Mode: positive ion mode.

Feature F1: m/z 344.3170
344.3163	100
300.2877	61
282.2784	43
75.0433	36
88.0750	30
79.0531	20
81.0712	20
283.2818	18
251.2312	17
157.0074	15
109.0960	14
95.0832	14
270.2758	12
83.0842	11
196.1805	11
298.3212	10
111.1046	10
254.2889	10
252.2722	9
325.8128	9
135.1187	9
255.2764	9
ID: The ion is C20H42NO3+. Retention 5.6 min.

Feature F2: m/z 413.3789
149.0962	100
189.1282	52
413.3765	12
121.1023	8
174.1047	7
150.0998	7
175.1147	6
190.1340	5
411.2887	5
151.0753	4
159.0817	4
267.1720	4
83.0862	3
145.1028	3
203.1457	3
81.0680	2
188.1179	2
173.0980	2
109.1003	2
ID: Tentatively alpha-Tocopherol, Cc1c(C)c2c(c(C)c1O)CCC(C)(CCCC(C)CCCC(C)CCCC(C)C)O2 or a related isomer (C29H50O2, [M+H-H2O]+). Likely class: Prenol lipids. Retention 5.8 min.
Possible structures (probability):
alpha-Tocopherol, Cc1c(C)c2c(c(C)c1O)CCC(C)(CCCC(C)CCCC(C)CCCC(C)C)O2 as [M+H-H2O]+ 0.59
2,5,7,8-tetramethyl-2-(4,8,12-trimethyltridecyl)chromene, Cc1cc(C)c2c(c1C)OC(C)(CCCC(C)CCCC(C)CCCC(C)C)C=C2 as [M+H]+ (in silico) 0.04
2-hexadecyl-2,5,7,8-tetramethyl-3,4-dihydrochromen-6-ol, CCCCCCCCCCCCCCCCC1(C)CCc2c(C)c(O)c(C)c(C)c2O1 as [M+H-H2O]+ 0.03
Cc1cc(C)c2c(c1C)OC(C)(CCCC(C)CCCC(C)CCCC(C)C)C(O)C2 as [M+H-H2O]+ 0.03
Cc1c(C)c2c(c(C)c1O)CC(C)(CCCC(C)CCCC(C)CCCC(C)C)OC2 as [M+H-H2O]+ 0.03
other 0.28
Peak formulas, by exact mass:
413.3765 C29H49O+ (precursor)
189.1282 C13H17O+
159.0817 C11H11O+
149.0962 C10H13O+
121.1023 C9H13+

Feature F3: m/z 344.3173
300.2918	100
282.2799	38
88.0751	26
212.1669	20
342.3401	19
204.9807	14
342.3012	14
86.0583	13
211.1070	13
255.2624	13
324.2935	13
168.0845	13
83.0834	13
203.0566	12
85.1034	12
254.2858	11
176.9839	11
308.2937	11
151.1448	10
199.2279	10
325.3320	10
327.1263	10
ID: The ion is C20H42NO3+. Retention 5.6 min.

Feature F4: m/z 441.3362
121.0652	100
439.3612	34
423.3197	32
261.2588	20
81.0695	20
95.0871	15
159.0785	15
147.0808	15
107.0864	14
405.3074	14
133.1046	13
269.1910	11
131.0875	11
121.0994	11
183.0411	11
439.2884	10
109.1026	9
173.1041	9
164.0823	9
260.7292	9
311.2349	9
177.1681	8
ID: Ion formula probably C29H45O3+. Retention 5.8 min.
Peak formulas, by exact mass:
269.1910 C19H25O+
261.2588 C19H33+
147.0808 C10H11O+
121.0652 C8H9O+
107.0864 C8H11+
81.0695 C6H9+

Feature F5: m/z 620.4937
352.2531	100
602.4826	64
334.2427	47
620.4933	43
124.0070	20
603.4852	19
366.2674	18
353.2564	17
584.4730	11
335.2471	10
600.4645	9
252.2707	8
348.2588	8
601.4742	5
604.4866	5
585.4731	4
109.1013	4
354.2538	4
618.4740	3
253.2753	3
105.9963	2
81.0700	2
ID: Precursor loses H2O to 602.4826, 2 H2O to 584.4730. Retention 5.7 min.

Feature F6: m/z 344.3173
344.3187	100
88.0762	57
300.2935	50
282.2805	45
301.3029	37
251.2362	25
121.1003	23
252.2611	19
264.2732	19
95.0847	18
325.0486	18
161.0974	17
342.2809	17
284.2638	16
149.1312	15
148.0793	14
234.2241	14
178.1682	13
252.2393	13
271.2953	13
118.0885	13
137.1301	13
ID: The ion is C20H42NO3+. Retention 5.6 min.

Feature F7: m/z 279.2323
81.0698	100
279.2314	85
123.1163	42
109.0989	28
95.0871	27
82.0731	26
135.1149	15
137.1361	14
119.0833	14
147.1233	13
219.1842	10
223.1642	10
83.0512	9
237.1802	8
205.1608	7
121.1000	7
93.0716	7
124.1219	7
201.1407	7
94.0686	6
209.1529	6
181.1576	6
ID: The ion is C18H31O2+. A better scan would help confirm this. Retention 5.7 min.

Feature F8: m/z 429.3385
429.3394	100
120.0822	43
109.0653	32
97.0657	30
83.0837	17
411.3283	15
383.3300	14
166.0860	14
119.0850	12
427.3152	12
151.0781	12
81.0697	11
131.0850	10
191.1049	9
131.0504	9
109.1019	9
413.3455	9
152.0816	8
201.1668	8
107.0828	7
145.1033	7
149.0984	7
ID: Precursor loses H2O to 411.3283. Small ions: 152.0816 C7H10N3O+, 120.0822 C8H10N+, 109.1019 C8H13+, 97.0657 C6H9O+, 81.0697 C6H9+. Possible markers: 120.0822 (phenylalanine immonium). Retention 5.9 min.

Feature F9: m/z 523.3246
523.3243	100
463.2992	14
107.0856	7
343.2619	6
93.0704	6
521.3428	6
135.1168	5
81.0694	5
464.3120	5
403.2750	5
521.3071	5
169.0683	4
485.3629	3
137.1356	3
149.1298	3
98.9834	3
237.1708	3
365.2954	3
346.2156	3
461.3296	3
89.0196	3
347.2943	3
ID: Ion formula probably C27H48NaO8+. A better scan would help confirm this. Retention 5.5 min.

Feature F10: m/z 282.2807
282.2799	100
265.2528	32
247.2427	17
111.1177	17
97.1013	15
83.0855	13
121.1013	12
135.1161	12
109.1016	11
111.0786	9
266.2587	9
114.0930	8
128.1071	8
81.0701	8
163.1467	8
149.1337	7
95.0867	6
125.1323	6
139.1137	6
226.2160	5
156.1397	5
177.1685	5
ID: Tentatively the lipid FA 18:1 amide (C18H35NO, [M+H]+). Retention 6.0 min.
Peak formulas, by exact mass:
282.2799 C18H36NO+ (precursor)
265.2528 C18H33O+ (loss of NH3)
247.2427 C18H31+ (loss of H2O + NH3)
226.2160 C14H28NO+ (loss of C4H8)
156.1397 C9H18NO+
149.1337 C11H17+
128.1071 C7H14NO+
125.1323 C9H17+
121.1013 C9H13+
111.1177 C8H15+
109.1016 C8H13+
97.1013 C7H13+
95.0867 C7H11+
83.0855 C6H11+
81.0701 C6H9+

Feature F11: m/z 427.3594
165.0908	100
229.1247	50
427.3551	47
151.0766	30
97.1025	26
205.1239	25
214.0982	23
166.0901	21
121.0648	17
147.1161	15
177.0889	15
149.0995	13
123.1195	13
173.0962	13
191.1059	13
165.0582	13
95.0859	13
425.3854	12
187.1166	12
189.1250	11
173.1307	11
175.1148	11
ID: Ion formula probably C29H47O2+. Retention 6.0 min.

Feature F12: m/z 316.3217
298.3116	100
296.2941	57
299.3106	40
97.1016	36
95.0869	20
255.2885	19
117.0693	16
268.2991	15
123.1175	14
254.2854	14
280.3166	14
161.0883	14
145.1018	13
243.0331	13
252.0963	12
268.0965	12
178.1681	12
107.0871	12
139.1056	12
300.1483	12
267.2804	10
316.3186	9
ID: Ion C19H42NO2+, likely [M+H]+ of C19H41NO2; structure open. Retention 5.8 min.

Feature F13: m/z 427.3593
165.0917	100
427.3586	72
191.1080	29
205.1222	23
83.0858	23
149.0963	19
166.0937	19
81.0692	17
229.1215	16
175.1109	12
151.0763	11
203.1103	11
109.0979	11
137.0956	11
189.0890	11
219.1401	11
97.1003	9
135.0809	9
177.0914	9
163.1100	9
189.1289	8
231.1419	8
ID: Ion C29H47O2+, likely [M+H]+ of C29H46O2; structure open. Retention 6.0 min.
Possible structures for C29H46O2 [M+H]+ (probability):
CC(C)=CCCC(C)=CCCC(C)CCCC1(C)CCc2c(C)c(O)c(C)c(C)c2O1 0.39
C=CC(C(C)CCC=C(C)CCCC(C)C)C1(C)CCc2c(C)c(O)c(C)c(C)c2O1 0.04
other 0.57
Peak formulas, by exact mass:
427.3586 C29H47O2+ (precursor)
219.1401 C14H19O2+
205.1222 C13H17O2+
191.1080 C12H15O2+
189.1289 C13H17O+
177.0914 C11H13O2+
165.0917 C10H13O2+
151.0763 C9H11O2+
149.0963 C10H13O+
137.0956 C9H13O+
135.0809 C9H11O+
83.0858 C6H11+
81.0692 C6H9+

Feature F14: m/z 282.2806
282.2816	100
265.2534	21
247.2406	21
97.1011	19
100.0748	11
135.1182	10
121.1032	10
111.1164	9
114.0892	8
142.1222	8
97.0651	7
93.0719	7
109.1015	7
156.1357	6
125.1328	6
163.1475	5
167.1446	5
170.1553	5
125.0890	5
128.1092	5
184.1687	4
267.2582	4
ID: Tentatively the lipid FA 18:1 amide (C18H35NO, [M+H]+). Retention 6.0 min.

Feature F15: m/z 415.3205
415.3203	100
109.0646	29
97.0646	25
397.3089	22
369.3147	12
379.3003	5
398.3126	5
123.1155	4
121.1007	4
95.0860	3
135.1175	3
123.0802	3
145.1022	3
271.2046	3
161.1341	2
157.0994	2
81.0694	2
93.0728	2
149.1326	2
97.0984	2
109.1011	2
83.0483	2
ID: Tentatively Delta4-dafachronate, CC(CCCC(C)C1CCC2C3CCC4=CC(=O)CCC4(C)C3CCC12C)C(=O)O or a related isomer (C27H42O3, [M+H]+). Likely class: Steroids and steroid derivatives. Retention 5.7 min.
Possible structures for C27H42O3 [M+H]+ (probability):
Delta4-dafachronate, CC(CCCC(C)C1CCC2C3CCC4=CC(=O)CCC4(C)C3CCC12C)C(=O)O 0.35
CC(C)CCCC(C(=O)O)C1CCC2C3CCC4=CC(=O)CCC4(C)C3CCC12C (in silico) 0.05
other 0.60
Peak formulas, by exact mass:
415.3203 C27H43O3+ (precursor)
397.3089 C27H41O2+ (loss of H2O)
379.3003 C27H39O+ (loss of 2 H2O)
369.3147 C26H41O+ (loss of CH2O2)
149.1326 C11H17+
145.1022 C11H13+
135.1175 C10H15+
123.0802 C8H11O+
121.1007 C9H13+
109.1011 C8H13+
109.0646 C7H9O+
97.0646 C6H9O+
95.0860 C7H11+
81.0694 C6H9+

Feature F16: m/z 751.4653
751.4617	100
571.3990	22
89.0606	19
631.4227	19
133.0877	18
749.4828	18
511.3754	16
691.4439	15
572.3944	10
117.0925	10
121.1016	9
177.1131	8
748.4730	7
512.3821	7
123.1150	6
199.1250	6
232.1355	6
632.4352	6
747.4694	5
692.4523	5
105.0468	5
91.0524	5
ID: Precursor loses C2H4O2 to 691.4439, C6H12O6 to 571.3990. Small ions: 121.1016 C9H13+, 89.0606 C4H9O2+. Possible markers: 89.0606 (polyethylene glycol unit). Retention 6.0 min.

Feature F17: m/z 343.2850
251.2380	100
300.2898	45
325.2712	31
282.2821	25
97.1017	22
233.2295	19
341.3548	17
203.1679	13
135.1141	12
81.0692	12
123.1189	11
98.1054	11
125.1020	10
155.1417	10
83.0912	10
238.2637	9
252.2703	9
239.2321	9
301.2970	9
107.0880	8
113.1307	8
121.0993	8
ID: Ion C20H39O4+, likely [M+H]+ of C20H38O4; structure open. Retention 5.7 min.

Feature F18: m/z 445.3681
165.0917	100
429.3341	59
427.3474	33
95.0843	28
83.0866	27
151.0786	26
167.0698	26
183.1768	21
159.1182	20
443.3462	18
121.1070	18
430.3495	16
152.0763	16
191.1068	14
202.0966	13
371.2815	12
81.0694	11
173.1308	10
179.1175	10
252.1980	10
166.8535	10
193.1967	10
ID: Ion formula probably C29H49O3+. Retention 6.0 min.

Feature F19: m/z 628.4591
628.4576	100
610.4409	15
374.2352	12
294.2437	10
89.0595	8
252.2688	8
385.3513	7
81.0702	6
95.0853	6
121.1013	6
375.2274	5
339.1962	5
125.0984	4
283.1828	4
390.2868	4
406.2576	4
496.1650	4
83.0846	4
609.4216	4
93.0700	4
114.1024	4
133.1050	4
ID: Ion C33H67NNaO6S+, likely [M+Na]+ of C33H67NO6S; structure open. This ion alone may not settle the call. Retention 5.5 min.
Peak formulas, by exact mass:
628.4576 C33H67NNaO6S+ (precursor)
390.2868 C20H40NO6+
385.3513 C24H49OS+
294.2437 C18H32NO2+
252.2688 C17H34N+
133.1050 C7H17S+
121.1013 C9H13+
95.0853 C7H11+
93.0700 C7H9+
81.0702 C6H9+

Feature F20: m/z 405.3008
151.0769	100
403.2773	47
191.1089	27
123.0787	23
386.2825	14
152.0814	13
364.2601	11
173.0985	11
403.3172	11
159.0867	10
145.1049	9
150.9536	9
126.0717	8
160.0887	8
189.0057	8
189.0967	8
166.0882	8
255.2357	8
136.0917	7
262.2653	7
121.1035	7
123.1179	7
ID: Ion formula probably C25H41O4+. Much of the strong signal is not assigned to this ion. Retention 5.6 min.

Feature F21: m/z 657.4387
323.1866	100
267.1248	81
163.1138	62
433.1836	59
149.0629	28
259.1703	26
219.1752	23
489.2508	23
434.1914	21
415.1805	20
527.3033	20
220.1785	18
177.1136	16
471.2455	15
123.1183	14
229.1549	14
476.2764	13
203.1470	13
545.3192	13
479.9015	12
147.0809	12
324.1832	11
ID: The ion is C39H61O8+. A better scan would help confirm this. Retention 6.0 min.

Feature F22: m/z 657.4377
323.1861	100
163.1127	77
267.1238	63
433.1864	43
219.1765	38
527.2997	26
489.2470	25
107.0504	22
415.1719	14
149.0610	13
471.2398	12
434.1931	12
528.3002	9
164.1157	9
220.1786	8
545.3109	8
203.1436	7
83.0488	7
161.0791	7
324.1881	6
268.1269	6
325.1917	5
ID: Tentatively CC(C)(C)c1cc(CCC(=O)OCC(CO)(CO)COC(=O)CCc2cc(C(C)(C)C)c(O)c(C(C)(C)C)c2)cc(C(C)(C)C)c1O (C39H60O8, [M+H]+). Likely class: Benzene and substituted derivatives. Retention 6.0 min.
Possible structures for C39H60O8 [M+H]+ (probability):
CC(C)(C)c1cc(CCC(=O)OCC(CO)(CO)COC(=O)CCc2cc(C(C)(C)C)c(O)c(C(C)(C)C)c2)cc(C(C)(C)C)c1O 0.62
CC(C)(C)c1cc(CCC(=O)OCC(C)(COC(=O)CCc2cc(C(C)(C)C)c(O)c(C(C)(C)C)c2)C(O)O)cc(C(C)(C)C)c1O 0.07
other 0.31
Peak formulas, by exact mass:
545.3109 C31H45O8+
527.2997 C31H43O7+
489.2470 C27H37O8+
471.2398 C27H35O7+
434.1931 C23H30O8+•
433.1864 C23H29O8+
323.1861 C18H27O5+
267.1238 C14H19O5+
219.1765 C15H23O+
203.1436 C14H19O+
163.1127 C11H15O+
149.0610 C9H9O2+
107.0504 C7H7O+
83.0488 C5H7O+

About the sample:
Organism or sample type: Homo sapiens
MS platform: maXis
Preparation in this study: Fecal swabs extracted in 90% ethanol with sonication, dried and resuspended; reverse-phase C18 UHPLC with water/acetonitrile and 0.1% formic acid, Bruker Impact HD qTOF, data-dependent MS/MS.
Material: feces (swab extract)
Extract: 90% ethanol
Project: AMG 500 09202016
Keywords: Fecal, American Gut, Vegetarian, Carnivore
